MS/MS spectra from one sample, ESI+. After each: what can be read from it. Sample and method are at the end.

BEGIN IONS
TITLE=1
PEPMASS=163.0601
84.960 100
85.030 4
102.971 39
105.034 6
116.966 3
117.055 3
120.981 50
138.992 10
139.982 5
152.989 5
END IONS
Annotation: Ion formula probably C6H11O5+. Much of the strong signal is not assigned to this ion. Retention time: 6.3 min.

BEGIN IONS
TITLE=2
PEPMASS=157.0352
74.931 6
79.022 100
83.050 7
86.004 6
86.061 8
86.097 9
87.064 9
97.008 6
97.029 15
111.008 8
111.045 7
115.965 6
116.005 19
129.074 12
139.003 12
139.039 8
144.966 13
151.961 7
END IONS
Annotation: Ion formula probably C4H13O2S2+. The call may need more than this one scan. Retention time: 6.4 min.
Annotated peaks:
  79.022 C2H7OS+ loss of C2H6OS

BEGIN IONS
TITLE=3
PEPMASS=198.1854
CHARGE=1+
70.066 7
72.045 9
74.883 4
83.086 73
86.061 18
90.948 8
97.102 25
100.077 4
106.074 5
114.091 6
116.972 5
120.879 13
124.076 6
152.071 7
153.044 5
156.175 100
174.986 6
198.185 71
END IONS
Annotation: Ion C12H24NO+, likely [M+H]+ of C12H23NO; structure open. Retention time: 6.2 min.
Annotated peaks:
  70.066 C4H8N+
  72.045 C3H6NO+
  83.086 C6H11+
  86.061 C4H8NO+
  97.102 C7H13+
  100.077 C5H10NO+ loss of C7H14
  114.091 C6H12NO+ loss of C6H12
  156.175 C10H22N+ loss of C2H2O
  198.185 precursor

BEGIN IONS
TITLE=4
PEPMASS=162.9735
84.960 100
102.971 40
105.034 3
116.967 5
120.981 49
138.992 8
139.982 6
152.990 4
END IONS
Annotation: Reads as calcium adduct ion (CaC3H7O3S+). Retention time: 6.3 min.

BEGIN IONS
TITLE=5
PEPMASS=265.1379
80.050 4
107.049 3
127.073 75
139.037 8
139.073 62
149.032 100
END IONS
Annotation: [M+H]+ of C7H12N12; a weak lead is Nc1nc(N)nc(NCNc2nc(N)nc(N)n2)n1 or something close to it. Retention time: 6.2 min.
Ranked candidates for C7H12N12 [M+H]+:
  Nc1nc(N)nc(NCNc2nc(N)nc(N)n2)n1, p=0.39
  none of these, p=0.61

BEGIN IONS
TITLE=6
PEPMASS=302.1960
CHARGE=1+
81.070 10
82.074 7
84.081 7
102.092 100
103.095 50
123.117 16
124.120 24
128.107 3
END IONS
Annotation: Tentatively CC1(C)CC(OC(=O)CCC(=O)O)CC(C)(C)N1CCO (C15H27NO5, [M+H]+). Retention time: 6.2 min.
Annotated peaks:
  81.070 C6H9+
  84.081 C5H10N+
  102.092 C5H12NO+
  123.117 C9H15+
Ranked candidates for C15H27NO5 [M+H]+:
  CC1(C)CC(OC(=O)CCC(=O)O)CC(C)(C)N1CCO, p=0.64
  CC1(C)CC(O)CC(C)(C)N1CCOC(=O)CCC(=O)O, p=0.05
  CCON1C(C)(C)CC(OC(=O)CCC(=O)O)CC1(C)C, p=0.04
  CC(O)N1C(C)(C)CC(OC(=O)CCC(=O)O)CC1(C)C, p=0.03
  none of these, p=0.24

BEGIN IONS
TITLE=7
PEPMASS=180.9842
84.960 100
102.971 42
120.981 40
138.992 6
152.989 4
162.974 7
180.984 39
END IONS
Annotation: Reads as calcium adduct ion (CaC3H9O4S+). Retention time: 6.3 min.

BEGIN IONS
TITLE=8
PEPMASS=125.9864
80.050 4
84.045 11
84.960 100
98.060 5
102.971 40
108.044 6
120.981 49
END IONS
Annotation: Reads as calcium adduct ion (CaC3H4NO2+). Retention time: 6.4 min.

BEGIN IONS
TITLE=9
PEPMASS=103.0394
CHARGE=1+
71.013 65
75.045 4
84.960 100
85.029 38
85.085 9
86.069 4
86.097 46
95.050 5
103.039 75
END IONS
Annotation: Losses from the precursor: H2O to 85.029, CH4O to 71.013. Low-mass fragments fit 85.029 C4H5O2+. No formula scored well. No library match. Retention time: 6.2 min.

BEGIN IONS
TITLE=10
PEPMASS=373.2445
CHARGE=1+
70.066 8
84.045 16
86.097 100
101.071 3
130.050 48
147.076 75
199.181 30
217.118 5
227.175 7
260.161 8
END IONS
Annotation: [M+H]+ of C17H32N4O5; a weak lead is Ile-Ile-Gln, CCC(C)C(N)C(=O)NC(C(=O)NC(CCC(N)=O)C(=O)O)C(C)CC or something close to it. Likely class: Polypeptides. Retention time: 6.3 min.
Annotated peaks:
  70.066 C4H8N+
  84.045 C4H6NO+
  86.097 C5H12N+
  130.050 C5H8NO3+
  147.076 C5H11N2O3+
  199.181 C11H23N2O+
  217.118 C9H17N2O4+
  227.175 C12H23N2O2+
  260.161 C11H22N3O4+
Ranked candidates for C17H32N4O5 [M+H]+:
  Leu-Leu-Gln, CC(C)CC(N)C(=O)NC(CC(C)C)C(=O)NC(CCC(N)=O)C(=O)O, p=0.12
  Ile-Ile-Gln, CCC(C)C(N)C(=O)NC(C(=O)NC(CCC(N)=O)C(=O)O)C(C)CC, p=0.09
  Leu-Ile-Gln, CCC(C)C(NC(=O)C(N)CC(C)C)C(=O)NC(CCC(N)=O)C(=O)O, p=0.08
  Ile-Leu-Gln, CCC(C)C(N)C(=O)NC(CC(C)C)C(=O)NC(CCC(N)=O)C(=O)O, p=0.07
  none of these, p=0.64

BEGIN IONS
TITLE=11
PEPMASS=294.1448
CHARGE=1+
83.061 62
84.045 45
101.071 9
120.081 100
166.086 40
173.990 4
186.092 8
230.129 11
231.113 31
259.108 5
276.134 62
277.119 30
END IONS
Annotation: [M+H]+ of C14H19N3O4; a weak lead is Gln-Phe, NC(=O)CCC(N)C(=O)NC(Cc1ccccc1)C(=O)O or something close to it. Likely class: Carboxylic acids and derivatives. Retention time: 6.2 min.
Annotated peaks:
  83.061 C4H7N2+
  84.045 C4H6NO+
  101.071 C4H9N2O+
  120.081 C8H10N+
  166.086 C9H12NO2+
  186.092 C12H12NO+
  230.129 C13H16N3O+ loss of CH2O2 + H2O
  231.113 C13H15N2O2+ loss of CH5NO2
  259.108 C14H15N2O3+ loss of H2O + NH3
  276.134 C14H18N3O3+ loss of H2O
  277.119 C14H17N2O4+ loss of NH3
Ranked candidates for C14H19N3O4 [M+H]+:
  Gln-Phe, NC(=O)CCC(N)C(=O)NC(Cc1ccccc1)C(=O)O, p=0.70
  none of these, p=0.30

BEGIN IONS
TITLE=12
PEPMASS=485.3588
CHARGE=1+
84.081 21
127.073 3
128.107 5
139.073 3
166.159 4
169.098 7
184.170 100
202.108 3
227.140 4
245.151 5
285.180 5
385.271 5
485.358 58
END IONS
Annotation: Ion formula probably C26H49N2O6+. Retention time: 6.3 min.
Annotated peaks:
  84.081 C5H10N+
  128.107 C7H14NO+
  169.098 C8H13N2O2+
  184.170 C11H22NO+
  245.151 C11H21N2O4+
  385.271 C20H37N2O5+
  485.358 precursor
Ranked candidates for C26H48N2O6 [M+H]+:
  CC1(C)CC(O)CC(C)(C)N1CCOC(=O)CCC(=O)OCCN1C(C)(C)CC(O)CC1(C)C (in silico), p=0.16
  none of these, p=0.84

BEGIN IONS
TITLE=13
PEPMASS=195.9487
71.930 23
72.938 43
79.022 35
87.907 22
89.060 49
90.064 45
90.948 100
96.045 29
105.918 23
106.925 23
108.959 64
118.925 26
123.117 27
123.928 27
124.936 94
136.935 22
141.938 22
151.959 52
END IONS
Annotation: Likely inorganic or metal-containing ion. Retention time: 6.4 min.

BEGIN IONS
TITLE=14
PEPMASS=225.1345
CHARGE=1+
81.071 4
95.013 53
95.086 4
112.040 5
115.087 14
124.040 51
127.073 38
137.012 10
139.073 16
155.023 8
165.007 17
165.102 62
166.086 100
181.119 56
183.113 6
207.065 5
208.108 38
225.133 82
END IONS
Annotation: Losses from the precursor: NH3 to 208.108. Low-mass fragments fit 165.102 C9H13N2O+, 124.040 C6H6NO2+, 115.087 C5H11N2O+. No formula scored well. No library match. Retention time: 6.3 min.

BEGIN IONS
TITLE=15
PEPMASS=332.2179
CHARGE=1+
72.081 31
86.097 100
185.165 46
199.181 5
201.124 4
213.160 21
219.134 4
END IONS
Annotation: Ion C15H30N3O5+, likely [M+H]+ of C15H29N3O5; structure open. Likely class: Polypeptides. Retention time: 6.4 min.
Annotated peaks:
  72.081 C4H10N+
  86.097 C5H12N+
  185.165 C10H21N2O+
  199.181 C11H23N2O+
  213.160 C11H21N2O2+
  219.134 C9H19N2O4+
Ranked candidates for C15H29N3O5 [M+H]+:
  Ile-Ile-Ser, CCC(C)C(N)C(=O)NC(C(=O)NC(CO)C(=O)O)C(C)CC, p=0.09
  Ile-Leu-Ser, CCC(C)C(N)C(=O)NC(CC(C)C)C(=O)NC(CO)C(=O)O, p=0.08
  Leu-Ile-Ser, CCC(C)C(NC(=O)C(N)CC(C)C)C(=O)NC(CO)C(=O)O, p=0.07
  Leu-Leu-Ser, CC(C)CC(N)C(=O)NC(CC(C)C)C(=O)NC(CO)C(=O)O, p=0.05
  none of these, p=0.71

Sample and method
Organisms in the study include: Fungi, Bacteria, Eukaryota
Preparation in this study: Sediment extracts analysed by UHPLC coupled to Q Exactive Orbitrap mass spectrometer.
Sample metadata: method: UHPLC Q Exactive Orbitrap; material: ocean sediment
Study: Ocean Sediments
